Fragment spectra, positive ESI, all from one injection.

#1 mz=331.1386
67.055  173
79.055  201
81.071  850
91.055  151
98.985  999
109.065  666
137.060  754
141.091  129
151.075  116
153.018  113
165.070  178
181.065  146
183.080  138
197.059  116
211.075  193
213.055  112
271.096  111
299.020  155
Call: Best ion formula, uncertain: C15H23O8+. Energy setting: 27.5.
Fragment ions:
- 213.055 = C13H9O3+
- 211.075 = C14H11O2+
- 197.059 = C13H9O2+
- 183.080 = C13H11O+
- 181.065 = C13H9O+
- 165.070 = C13H9+
- 153.018 = C7H5O4+
- 151.075 = C9H11O2+
- 141.091 = C8H13O2+
- 137.060 = C8H9O2+
- 109.065 = C7H9O+
- 91.055 = C7H7+
- 81.071 = C6H9+
- 79.055 = C6H7+
- 67.055 = C5H7+

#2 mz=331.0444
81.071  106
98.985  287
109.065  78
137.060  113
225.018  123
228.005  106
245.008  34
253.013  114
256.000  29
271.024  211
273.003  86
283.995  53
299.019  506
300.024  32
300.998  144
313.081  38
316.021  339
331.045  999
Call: [M+H]+ of C16H10O8; a weak lead is 3,4'-Di-O-methylellagic acid, COc1cc2c(=O)oc3c(OC)c(O)cc4c(=O)oc(c1O)c2c34 or something close to it. Energy setting: 27.5.
Possible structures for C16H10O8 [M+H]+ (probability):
- 3,4'-Di-O-methylellagic acid, COc1cc2c(=O)oc3c(OC)c(O)cc4c(=O)oc(c1O)c2c34: 7%
- COc1c(O)cc2c(=O)oc3c(OC)c(O)cc4c(=O)oc1c2c34: 3%
- not listed: 90%
Fragment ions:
- 331.045 = C16H11O8+ (precursor)
- 316.021 = C15H8O8+•

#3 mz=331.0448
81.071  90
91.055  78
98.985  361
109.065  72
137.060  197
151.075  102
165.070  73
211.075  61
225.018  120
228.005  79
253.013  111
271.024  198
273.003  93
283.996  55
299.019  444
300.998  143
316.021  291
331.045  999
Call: [M+H]+ of C16H10O8; a weak lead is 3,4'-Di-O-methylellagic acid, COc1cc2c(=O)oc3c(OC)c(O)cc4c(=O)oc(c1O)c2c34 or something close to it. Energy setting: 27.5.
Possible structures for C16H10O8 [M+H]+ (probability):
- 3,4'-Di-O-methylellagic acid, COc1cc2c(=O)oc3c(OC)c(O)cc4c(=O)oc(c1O)c2c34: 7%
- COc1c(O)cc2c(=O)oc3c(OC)c(O)cc4c(=O)oc1c2c34: 3%
- not listed: 90%
Fragment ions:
- 331.045 = C16H11O8+ (precursor)
- 316.021 = C15H8O8+•
- 165.070 = C13H9+

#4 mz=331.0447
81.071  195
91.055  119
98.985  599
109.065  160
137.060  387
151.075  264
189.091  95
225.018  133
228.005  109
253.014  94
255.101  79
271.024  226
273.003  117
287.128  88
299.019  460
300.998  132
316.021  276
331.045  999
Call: Composition C16H11O8+; not identified further. Energy setting: 27.5.

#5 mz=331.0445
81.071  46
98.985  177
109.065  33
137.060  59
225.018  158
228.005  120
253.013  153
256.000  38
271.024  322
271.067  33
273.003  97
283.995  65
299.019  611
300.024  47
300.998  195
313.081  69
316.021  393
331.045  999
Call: [M+H]+ of C16H10O8; a weak lead is 3,4'-Di-O-methylellagic acid, COc1cc2c(=O)oc3c(OC)c(O)cc4c(=O)oc(c1O)c2c34 or something close to it. Energy setting: 27.5.
Possible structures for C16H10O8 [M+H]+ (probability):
- 3,4'-Di-O-methylellagic acid, COc1cc2c(=O)oc3c(OC)c(O)cc4c(=O)oc(c1O)c2c34: 7%
- COc1c(O)cc2c(=O)oc3c(OC)c(O)cc4c(=O)oc1c2c34: 3%
- not listed: 90%
Fragment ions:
- 331.045 = C16H11O8+ (precursor)
- 316.021 = C15H8O8+•

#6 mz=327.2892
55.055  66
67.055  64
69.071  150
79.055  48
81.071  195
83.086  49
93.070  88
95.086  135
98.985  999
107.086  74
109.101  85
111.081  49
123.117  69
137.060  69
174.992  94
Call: Likely formula C20H38O3 ([M+H]+, ion C20H39O3+). Much of the strong signal is not assigned to this ion. Energy setting: 27.5.

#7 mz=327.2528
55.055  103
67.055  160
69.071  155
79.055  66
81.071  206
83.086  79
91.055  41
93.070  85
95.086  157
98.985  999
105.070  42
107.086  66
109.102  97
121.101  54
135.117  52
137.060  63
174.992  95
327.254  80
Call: Composition C19H35O4+; not identified further. Much of the strong signal is not assigned to this ion. Energy setting: 27.5.

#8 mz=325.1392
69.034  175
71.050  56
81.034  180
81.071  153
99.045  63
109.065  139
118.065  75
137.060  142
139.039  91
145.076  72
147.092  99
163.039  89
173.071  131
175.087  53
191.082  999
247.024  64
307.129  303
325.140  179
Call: Likely Quinoxalinedione + 2Methyl +, Cc1cc2[nH]c(=O)c(=O)n(CC(O)C(O)C(O)CO)c2cc1C (C15H20N2O6, [M+H]+). Class: Diazanaphthalenes. Energy setting: 27.5.
Possible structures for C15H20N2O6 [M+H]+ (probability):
- Quinoxalinedione + 2Methyl +, Cc1cc2[nH]c(=O)c(=O)n(CC(O)C(O)C(O)CO)c2cc1C: 72%
- not listed: 28%
Fragment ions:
- 325.140 = C15H21N2O6+ (precursor)
- 307.129 = C15H19N2O5+
- 191.082 = C10H11N2O2+ (piece *n1c(=O)c(=O)[nH]c2cc(C)c(C)cc21)
- 175.087 = C10H11N2O+
- 173.071 = C10H9N2O+
- 163.039 = C9H7O3+
- 147.092 = C9H11N2+
- 145.076 = C9H9N2+
- 139.039 = C7H7O3+
- 137.060 = C8H9O2+
- 118.065 = C8H8N+
- 109.065 = C7H9O+
- 99.045 = C5H7O2+
- 81.071 = C6H9+
- 81.034 = C5H5O+
- 71.050 = C4H7O+
- 69.034 = C4H5O+

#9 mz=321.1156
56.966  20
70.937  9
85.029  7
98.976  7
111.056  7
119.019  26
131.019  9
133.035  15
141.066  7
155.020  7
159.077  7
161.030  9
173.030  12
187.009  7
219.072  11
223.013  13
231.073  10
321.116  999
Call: Small ions: 159.077 C6H11N2O3+, 141.066 C6H9N2O2+, 111.056 C5H7N2O+. Energy setting: 27.5.

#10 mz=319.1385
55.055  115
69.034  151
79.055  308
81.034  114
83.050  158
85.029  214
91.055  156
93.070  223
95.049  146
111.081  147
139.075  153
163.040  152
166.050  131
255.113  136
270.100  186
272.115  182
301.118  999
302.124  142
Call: Likely formula C14H22O8 ([M+H]+, ion C14H23O8+). Energy setting: 27.5.

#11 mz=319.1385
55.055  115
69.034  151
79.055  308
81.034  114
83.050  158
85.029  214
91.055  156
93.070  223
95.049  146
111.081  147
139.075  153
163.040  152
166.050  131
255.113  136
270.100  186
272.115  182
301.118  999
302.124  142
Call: Likely formula C14H22O8 ([M+H]+, ion C14H23O8+). Energy setting: 27.5.

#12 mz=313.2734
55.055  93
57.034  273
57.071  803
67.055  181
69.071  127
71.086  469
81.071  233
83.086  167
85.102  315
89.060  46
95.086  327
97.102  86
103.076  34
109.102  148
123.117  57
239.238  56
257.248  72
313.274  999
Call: Likely the lipid MG 16:0 (C19H38O4, [M+H-H2O]+). Energy setting: 27.5.
Fragment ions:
- 313.274 = C19H37O3+ (precursor)
- 257.248 = C16H33O2+
- 239.238 = C16H31O+
- 123.117 = C9H15+
- 109.102 = C8H13+
- 103.076 = C5H11O2+
- 97.102 = C7H13+
- 95.086 = C7H11+
- 85.102 = C6H13+
- 83.086 = C6H11+
- 81.071 = C6H9+
- 71.086 = C5H11+
- 69.071 = C5H9+
- 67.055 = C5H7+
- 57.071 = C4H9+
- 57.034 = C3H5O+
- 55.055 = C4H7+

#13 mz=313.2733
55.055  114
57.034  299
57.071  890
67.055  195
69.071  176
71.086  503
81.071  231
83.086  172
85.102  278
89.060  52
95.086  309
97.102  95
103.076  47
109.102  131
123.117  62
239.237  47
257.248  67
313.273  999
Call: Tentatively the lipid MG 16:0 (C19H38O4, [M+H-H2O]+). Energy setting: 27.5.
Fragment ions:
- 313.273 = C19H37O3+ (precursor)
- 257.248 = C16H33O2+
- 239.237 = C16H31O+
- 123.117 = C9H15+
- 109.102 = C8H13+
- 103.076 = C5H11O2+
- 97.102 = C7H13+
- 95.086 = C7H11+
- 85.102 = C6H13+
- 83.086 = C6H11+
- 81.071 = C6H9+
- 71.086 = C5H11+
- 69.071 = C5H9+
- 67.055 = C5H7+
- 57.071 = C4H9+
- 57.034 = C3H5O+
- 55.055 = C4H7+

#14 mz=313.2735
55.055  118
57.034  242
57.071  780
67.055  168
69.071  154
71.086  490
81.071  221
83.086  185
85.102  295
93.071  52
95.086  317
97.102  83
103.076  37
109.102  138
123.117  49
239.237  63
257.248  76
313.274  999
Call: Likely the lipid MG 16:0 (C19H38O4, [M+H-H2O]+). Energy setting: 27.5.
Fragment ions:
- 313.274 = C19H37O3+ (precursor)
- 257.248 = C16H33O2+
- 239.237 = C16H31O+
- 123.117 = C9H15+
- 109.102 = C8H13+
- 103.076 = C5H11O2+
- 97.102 = C7H13+
- 95.086 = C7H11+
- 93.071 = C7H9+
- 85.102 = C6H13+
- 83.086 = C6H11+
- 81.071 = C6H9+
- 71.086 = C5H11+
- 69.071 = C5H9+
- 67.055 = C5H7+
- 57.071 = C4H9+
- 57.034 = C3H5O+
- 55.055 = C4H7+

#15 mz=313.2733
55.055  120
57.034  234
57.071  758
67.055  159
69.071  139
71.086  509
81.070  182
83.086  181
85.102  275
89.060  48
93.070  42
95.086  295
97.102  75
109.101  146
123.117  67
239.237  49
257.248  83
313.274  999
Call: Likely the lipid MG 16:0 (C19H38O4, [M+H-H2O]+). Energy setting: 27.5.
Fragment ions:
- 313.274 = C19H37O3+ (precursor)
- 257.248 = C16H33O2+
- 239.237 = C16H31O+
- 123.117 = C9H15+
- 109.101 = C8H13+
- 97.102 = C7H13+
- 95.086 = C7H11+
- 93.070 = C7H9+
- 85.102 = C6H13+
- 83.086 = C6H11+
- 81.070 = C6H9+
- 71.086 = C5H11+
- 69.071 = C5H9+
- 67.055 = C5H7+
- 57.071 = C4H9+
- 57.034 = C3H5O+
- 55.055 = C4H7+

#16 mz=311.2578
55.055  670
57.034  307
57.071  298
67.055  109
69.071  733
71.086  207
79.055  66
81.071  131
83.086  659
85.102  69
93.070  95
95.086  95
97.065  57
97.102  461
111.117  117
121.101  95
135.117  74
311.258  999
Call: Tentatively the lipid MG 16:1 (C19H36O4, [M+H-H2O]+). Energy setting: 27.5.
Fragment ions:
- 311.258 = C19H35O3+ (precursor)
- 135.117 = C10H15+
- 121.101 = C9H13+
- 111.117 = C8H15+
- 97.102 = C7H13+
- 97.065 = C6H9O+
- 95.086 = C7H11+
- 93.070 = C7H9+
- 85.102 = C6H13+
- 83.086 = C6H11+
- 81.071 = C6H9+
- 79.055 = C6H7+
- 71.086 = C5H11+
- 69.071 = C5H9+
- 67.055 = C5H7+
- 57.071 = C4H9+
- 57.034 = C3H5O+
- 55.055 = C4H7+

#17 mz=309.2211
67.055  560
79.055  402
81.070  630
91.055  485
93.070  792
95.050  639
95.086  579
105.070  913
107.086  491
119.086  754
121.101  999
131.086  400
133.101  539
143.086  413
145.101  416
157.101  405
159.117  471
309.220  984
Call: Ranked ion formulas (unconfirmed): C22H29O+ (score 0.84, explains 87%). Under C22H29O+: fragment formulas: 159.117 C12H15+, 157.101 C12H13+, 145.101 C11H13+, 143.086 C11H11+, 133.101 C10H13+, 131.086 C10H11+, 121.101 C9H13+, 119.086 C9H11+, 107.086 C8H11+, 105.070 C8H9+, 95.086 C7H11+, 95.050 C6H7O+, 93.070 C7H9+, 91.055 C7H7+, 81.070 C6H9+, 79.055 C6H7+, 67.055 C5H7+. Energy setting: 27.5.

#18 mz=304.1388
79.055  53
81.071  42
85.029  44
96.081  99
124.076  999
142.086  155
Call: Likely formula C13H21NO7 ([M+H]+, ion C13H22NO7+). Energy setting: 27.5.
Fragment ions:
- 142.086 = C7H12NO2+
- 124.076 = C7H10NO+
- 96.081 = C6H10N+
- 85.029 = C4H5O2+
- 81.071 = C6H9+
- 79.055 = C6H7+

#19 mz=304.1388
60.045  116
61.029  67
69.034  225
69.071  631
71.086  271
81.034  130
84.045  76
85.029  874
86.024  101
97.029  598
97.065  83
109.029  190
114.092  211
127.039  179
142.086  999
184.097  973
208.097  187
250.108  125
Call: Likely formula C13H21NO7 ([M+H]+, ion C13H22NO7+). Energy setting: 27.5.
Fragment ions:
- 250.108 = C13H16NO4+
- 208.097 = C11H14NO3+
- 184.097 = C9H14NO3+
- 142.086 = C7H12NO2+
- 127.039 = C6H7O3+
- 114.092 = C6H12NO+
- 109.029 = C6H5O2+
- 97.065 = C6H9O+
- 97.029 = C5H5O2+
- 86.024 = C3H4NO2+
- 85.029 = C4H5O2+
- 84.045 = C4H6NO+
- 81.034 = C5H5O+
- 71.086 = C5H11+
- 69.071 = C5H9+
- 69.034 = C4H5O+
- 61.029 = C2H5O2+
- 60.045 = C2H6NO+

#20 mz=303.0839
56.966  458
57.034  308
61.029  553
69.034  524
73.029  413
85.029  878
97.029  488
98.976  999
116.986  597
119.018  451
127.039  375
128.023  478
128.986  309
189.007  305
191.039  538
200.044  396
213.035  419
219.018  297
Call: Small ions: 127.039 C6H7O3+, 97.029 C5H5O2+. Energy setting: 27.5.

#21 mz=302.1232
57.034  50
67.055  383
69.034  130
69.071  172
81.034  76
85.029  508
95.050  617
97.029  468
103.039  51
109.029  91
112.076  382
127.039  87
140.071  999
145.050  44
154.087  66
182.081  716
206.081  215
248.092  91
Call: Likely formula C13H19NO7 ([M+H]+, ion C13H20NO7+). Energy setting: 27.5.
Possible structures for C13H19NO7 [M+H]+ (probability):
- CCC1=C(C)C(=O)N(C2OC(CO)C(O)C(O)C2O)C1=O: 39%
- not listed: 61%
Fragment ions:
- 248.092 = C13H14NO4+
- 206.081 = C11H12NO3+
- 182.081 = C9H12NO3+
- 154.087 = C8H12NO2+
- 145.050 = C6H9O4+
- 140.071 = C7H10NO2+
- 127.039 = C6H7O3+
- 112.076 = C6H10NO+
- 109.029 = C6H5O2+
- 103.039 = C4H7O3+
- 97.029 = C5H5O2+
- 95.050 = C6H7O+
- 85.029 = C4H5O2+
- 81.034 = C5H5O+
- 69.071 = C5H9+
- 69.034 = C4H5O+
- 67.055 = C5H7+
- 57.034 = C3H5O+

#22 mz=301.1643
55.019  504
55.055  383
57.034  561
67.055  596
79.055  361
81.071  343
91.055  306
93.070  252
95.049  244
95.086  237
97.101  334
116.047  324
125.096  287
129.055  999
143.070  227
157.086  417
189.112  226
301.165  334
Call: Likely formula C15H24O6 ([M+H]+, ion C15H25O6+). Energy setting: 27.5.
Possible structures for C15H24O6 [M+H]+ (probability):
- bis(oxiran-2-ylmethyl) nonanedioate, O=C(CCCCCCCC(=O)OCC1CO1)OCC1CO1: 49%
- 2-[[2,3-bis(oxiran-2-ylmethoxy)cyclohexyl]oxymethyl]oxirane, C1CC(OCC2CO2)C(OCC2CO2)C(OCC2CO2)C1: 5%
- not listed: 46%
Fragment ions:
- 301.165 = C15H25O6+ (precursor)
- 189.112 = C9H17O4+
- 157.086 = C8H13O3+
- 143.070 = C7H11O3+
- 129.055 = C6H9O3+
- 125.096 = C8H13O+
- 97.101 = C7H13+
- 95.086 = C7H11+
- 95.049 = C6H7O+
- 93.070 = C7H9+
- 91.055 = C7H7+
- 81.071 = C6H9+
- 79.055 = C6H7+
- 67.055 = C5H7+
- 57.034 = C3H5O+
- 55.055 = C4H7+
- 55.019 = C3H3O+

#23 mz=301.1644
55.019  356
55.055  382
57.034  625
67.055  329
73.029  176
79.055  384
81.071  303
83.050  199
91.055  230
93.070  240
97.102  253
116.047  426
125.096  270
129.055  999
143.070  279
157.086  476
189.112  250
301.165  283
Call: Likely formula C15H24O6 ([M+H]+, ion C15H25O6+). Energy setting: 27.5.
Possible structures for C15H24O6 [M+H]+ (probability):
- bis(oxiran-2-ylmethyl) nonanedioate, O=C(CCCCCCCC(=O)OCC1CO1)OCC1CO1: 49%
- 2-[[2,3-bis(oxiran-2-ylmethoxy)cyclohexyl]oxymethyl]oxirane, C1CC(OCC2CO2)C(OCC2CO2)C(OCC2CO2)C1: 5%
- not listed: 46%
Fragment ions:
- 301.165 = C15H25O6+ (precursor)
- 189.112 = C9H17O4+
- 157.086 = C8H13O3+
- 143.070 = C7H11O3+
- 129.055 = C6H9O3+
- 125.096 = C8H13O+
- 97.102 = C7H13+
- 93.070 = C7H9+
- 91.055 = C7H7+
- 83.050 = C5H7O+
- 81.071 = C6H9+
- 79.055 = C6H7+
- 73.029 = C3H5O2+
- 67.055 = C5H7+
- 57.034 = C3H5O+
- 55.055 = C4H7+
- 55.019 = C3H3O+

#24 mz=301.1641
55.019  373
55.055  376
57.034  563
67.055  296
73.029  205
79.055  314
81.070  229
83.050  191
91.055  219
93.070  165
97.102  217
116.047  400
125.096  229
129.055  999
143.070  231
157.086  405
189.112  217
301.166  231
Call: Likely formula C15H24O6 ([M+H]+, ion C15H25O6+). Energy setting: 27.5.
Possible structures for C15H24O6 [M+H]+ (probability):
- bis(oxiran-2-ylmethyl) nonanedioate, O=C(CCCCCCCC(=O)OCC1CO1)OCC1CO1: 49%
- 2-[[2,3-bis(oxiran-2-ylmethoxy)cyclohexyl]oxymethyl]oxirane, C1CC(OCC2CO2)C(OCC2CO2)C(OCC2CO2)C1: 5%
- not listed: 46%
Fragment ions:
- 301.166 = C15H25O6+ (precursor)
- 189.112 = C9H17O4+
- 157.086 = C8H13O3+
- 143.070 = C7H11O3+
- 129.055 = C6H9O3+
- 125.096 = C8H13O+
- 97.102 = C7H13+
- 93.070 = C7H9+
- 91.055 = C7H7+
- 83.050 = C5H7O+
- 81.070 = C6H9+
- 79.055 = C6H7+
- 73.029 = C3H5O2+
- 67.055 = C5H7+
- 57.034 = C3H5O+
- 55.055 = C4H7+
- 55.019 = C3H3O+

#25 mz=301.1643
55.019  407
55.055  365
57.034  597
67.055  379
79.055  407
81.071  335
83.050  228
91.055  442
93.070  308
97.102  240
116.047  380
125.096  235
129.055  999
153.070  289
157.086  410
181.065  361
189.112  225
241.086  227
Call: Likely formula C15H24O6 ([M+H]+, ion C15H25O6+). Energy setting: 27.5.
Possible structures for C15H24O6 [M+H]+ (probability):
- bis(oxiran-2-ylmethyl) nonanedioate, O=C(CCCCCCCC(=O)OCC1CO1)OCC1CO1: 49%
- 2-[[2,3-bis(oxiran-2-ylmethoxy)cyclohexyl]oxymethyl]oxirane, C1CC(OCC2CO2)C(OCC2CO2)C(OCC2CO2)C1: 5%
- not listed: 46%
Fragment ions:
- 189.112 = C9H17O4+
- 157.086 = C8H13O3+
- 153.070 = C12H9+
- 129.055 = C6H9O3+
- 125.096 = C8H13O+
- 97.102 = C7H13+
- 93.070 = C7H9+
- 91.055 = C7H7+
- 83.050 = C5H7O+
- 81.071 = C6H9+
- 79.055 = C6H7+
- 67.055 = C5H7+
- 57.034 = C3H5O+
- 55.055 = C4H7+
- 55.019 = C3H3O+

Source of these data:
Source given for the study: Triadica sebifera
Acquired on: Q Exactive
Project: Reference metabolome of Triadica sebifera, several tissues, redundant spectra removed
